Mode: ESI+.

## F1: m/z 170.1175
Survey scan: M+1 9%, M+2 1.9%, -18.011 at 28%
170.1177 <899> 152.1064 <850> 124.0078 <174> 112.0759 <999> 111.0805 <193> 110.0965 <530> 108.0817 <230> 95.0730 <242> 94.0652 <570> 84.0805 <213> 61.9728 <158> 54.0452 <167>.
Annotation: Ion C9H16NO2+, likely [M+H]+ of C9H15NO2; structure open. Confidence 0.77. Retention time: 2.9 min. Energy setting: 53.
Annotated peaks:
84.0805 C5H10N+ loss of C4H6O2
94.0652 C6H8N+ loss of C3H8O2
108.0817 C7H10N+ loss of C2H6O2
110.0965 C7H12N+ loss of C2H4O2
111.0805 C7H11O+ loss of C2H5NO
112.0759 C6H10NO+ loss of C3H6O
152.1064 C9H14NO+ loss of H2O
170.1177 C9H16NO2+ precursor

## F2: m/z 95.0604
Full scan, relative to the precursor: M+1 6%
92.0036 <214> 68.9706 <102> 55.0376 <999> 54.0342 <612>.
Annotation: Ion formula C5H7N2+; adduct and structure open. Much of the strong signal is not assigned to this ion. Retention time: 3.6 min. Energy setting: 53.

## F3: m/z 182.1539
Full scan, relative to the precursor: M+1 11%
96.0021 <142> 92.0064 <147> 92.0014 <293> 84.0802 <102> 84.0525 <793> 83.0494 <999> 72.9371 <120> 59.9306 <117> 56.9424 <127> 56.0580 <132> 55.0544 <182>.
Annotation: Best ion formula, uncertain: C11H20NO+. Much of the strong signal is not assigned to this ion. Retention time: 3.2 min. Energy setting: 53.

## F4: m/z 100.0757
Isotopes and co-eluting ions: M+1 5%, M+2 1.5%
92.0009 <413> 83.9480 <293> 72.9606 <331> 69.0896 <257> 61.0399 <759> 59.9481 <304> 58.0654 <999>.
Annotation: Best ion formula, uncertain: C5H10NO+. Much of the strong signal is not assigned to this ion. Retention time: 3.2 min. Energy setting: 53.

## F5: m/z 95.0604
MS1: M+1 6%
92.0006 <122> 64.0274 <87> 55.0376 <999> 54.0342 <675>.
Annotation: Ion formula C5H7N2+; adduct and structure open. Much of the strong signal is not assigned to this ion. Retention time: 2.9 min. Energy setting: 53.

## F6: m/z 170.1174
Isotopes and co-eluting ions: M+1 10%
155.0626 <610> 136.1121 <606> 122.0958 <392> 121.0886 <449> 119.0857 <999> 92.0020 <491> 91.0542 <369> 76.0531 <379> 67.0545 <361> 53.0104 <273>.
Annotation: Best ion formula, uncertain: C9H16NO2+. Retention time: 3.3 min. Energy setting: 53.

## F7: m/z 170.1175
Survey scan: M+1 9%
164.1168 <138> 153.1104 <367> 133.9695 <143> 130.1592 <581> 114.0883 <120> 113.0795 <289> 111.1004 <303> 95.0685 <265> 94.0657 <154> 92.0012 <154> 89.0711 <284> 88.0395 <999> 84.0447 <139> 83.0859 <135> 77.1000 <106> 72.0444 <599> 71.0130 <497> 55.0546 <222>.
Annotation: Ion C9H16NO2+, likely [M+H]+ of C9H15NO2; structure open. Confidence 0.73. Retention time: 3.0 min. Energy setting: 53.
Annotated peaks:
55.0546 C4H7+
71.0130 C3H3O2+ loss of C6H13N
72.0444 C3H6NO+ loss of C6H10O
83.0859 C6H11+ loss of C3H5NO2
84.0447 C4H6NO+ loss of C5H10O
88.0395 C3H6NO2+ loss of C6H10
94.0657 C6H8N+ loss of C3H8O2

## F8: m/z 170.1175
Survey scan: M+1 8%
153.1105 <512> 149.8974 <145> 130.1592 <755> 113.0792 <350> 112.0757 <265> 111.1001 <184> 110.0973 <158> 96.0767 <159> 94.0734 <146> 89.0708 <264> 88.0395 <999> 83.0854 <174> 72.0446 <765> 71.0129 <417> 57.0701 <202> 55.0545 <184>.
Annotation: Ion C9H16NO2+, likely [M+H]+ of C9H15NO2; structure open. Confidence 0.73. Retention time: 3.4 min. Energy setting: 53.
Annotated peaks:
55.0545 C4H7+
57.0701 C4H9+
71.0129 C3H3O2+ loss of C6H13N
72.0446 C3H6NO+ loss of C6H10O
83.0854 C6H11+ loss of C3H5NO2
88.0395 C3H6NO2+ loss of C6H10
110.0973 C7H12N+ loss of C2H4O2
112.0757 C6H10NO+ loss of C3H6O

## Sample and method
MS platform: Thermo Q Exactive Orbitrap
Run type: blank
Title: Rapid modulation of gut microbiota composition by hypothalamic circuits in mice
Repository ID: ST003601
